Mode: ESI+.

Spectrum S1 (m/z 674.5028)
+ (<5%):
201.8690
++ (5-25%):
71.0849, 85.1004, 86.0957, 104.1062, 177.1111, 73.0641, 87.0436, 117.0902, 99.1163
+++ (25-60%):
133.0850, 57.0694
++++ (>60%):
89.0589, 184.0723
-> Low-mass fragments fit 133.0850 C6H13O3+, 117.0902 C6H13O2+, 104.1062 C5H14NO+, 99.1163 C7H15+, 89.0589 C4H9O2+, 87.0436 C4H7O2+, 86.0957 C5H12N+, 85.1004 C6H13+, 73.0641 C4H9O+, 71.0849 C5H11+, 57.0694 C4H9+. Commonly read as 133.0850 (polyethylene glycol unit), 89.0589 (polyethylene glycol unit), though other structures fit. It comes off at 13.2 min.

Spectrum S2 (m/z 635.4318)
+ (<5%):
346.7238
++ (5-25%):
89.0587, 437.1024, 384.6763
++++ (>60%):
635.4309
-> Ion formula C31H64NaO11+; adduct and structure open. This ion alone may not settle the call. It comes off at 13.2 min.

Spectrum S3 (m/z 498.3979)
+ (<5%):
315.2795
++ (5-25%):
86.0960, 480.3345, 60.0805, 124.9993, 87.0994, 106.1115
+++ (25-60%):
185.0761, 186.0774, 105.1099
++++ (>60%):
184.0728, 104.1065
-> Low-mass fragments fit 104.1065 C5H14NO+, 86.0960 C5H12N+, 60.0805 C3H10N+. Commonly read as 104.1065 (choline), though other structures fit. It comes off at 13.2 min.

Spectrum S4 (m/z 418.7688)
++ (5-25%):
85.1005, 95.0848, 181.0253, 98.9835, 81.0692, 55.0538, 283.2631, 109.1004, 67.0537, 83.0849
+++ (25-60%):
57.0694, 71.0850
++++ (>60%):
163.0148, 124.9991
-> Low-mass fragments fit 109.1004 C8H13+, 95.0848 C7H11+, 85.1005 C6H13+, 83.0849 C6H11+, 81.0692 C6H9+, 71.0850 C5H11+, 67.0537 C5H7+, 57.0694 C4H9+, 55.0538 C4H7+. It comes off at 13.2 min.

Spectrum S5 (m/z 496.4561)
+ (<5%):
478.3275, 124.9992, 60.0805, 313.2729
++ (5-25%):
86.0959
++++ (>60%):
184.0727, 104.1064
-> Low-mass fragments fit 104.1064 C5H14NO+, 86.0959 C5H12N+. Commonly read as 104.1064 (choline), though other structures fit. It comes off at 13.2 min.

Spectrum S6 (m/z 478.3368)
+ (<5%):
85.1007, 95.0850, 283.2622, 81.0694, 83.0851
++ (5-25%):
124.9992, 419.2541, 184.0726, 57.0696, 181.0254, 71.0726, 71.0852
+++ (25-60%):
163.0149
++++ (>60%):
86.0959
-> Low-mass fragments fit 86.0959 C5H12N+, 71.0852 C5H11+, 57.0696 C4H9+. It comes off at 13.2 min.

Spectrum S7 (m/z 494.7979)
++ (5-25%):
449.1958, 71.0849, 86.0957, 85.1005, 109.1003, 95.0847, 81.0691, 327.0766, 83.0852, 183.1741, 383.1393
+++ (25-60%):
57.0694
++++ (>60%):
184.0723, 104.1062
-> Low-mass fragments fit 109.1003 C8H13+, 104.1062 C5H14NO+, 95.0847 C7H11+, 86.0957 C5H12N+, 85.1005 C6H13+, 83.0852 C6H11+, 81.0691 C6H9+, 71.0849 C5H11+, 57.0694 C4H9+. Commonly read as 104.1062 (choline), though other structures fit. It comes off at 13.2 min.

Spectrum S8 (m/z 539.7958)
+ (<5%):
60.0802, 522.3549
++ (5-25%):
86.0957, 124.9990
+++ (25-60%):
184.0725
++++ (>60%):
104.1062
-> Low-mass fragments fit 104.1062 C5H14NO+, 86.0957 C5H12N+. Commonly read as 104.1062 (choline), though other structures fit. It comes off at 13.2 min.

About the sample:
Organism: Homo sapiens
Acquired on: Orbitrap Fusion Lumos
Extract: cold ethanol protein precipitation
Material: plasma (NIST RM 8231 suite)
Group: suite 2 material B
Method: C18 HSS T3, positive mode
Title: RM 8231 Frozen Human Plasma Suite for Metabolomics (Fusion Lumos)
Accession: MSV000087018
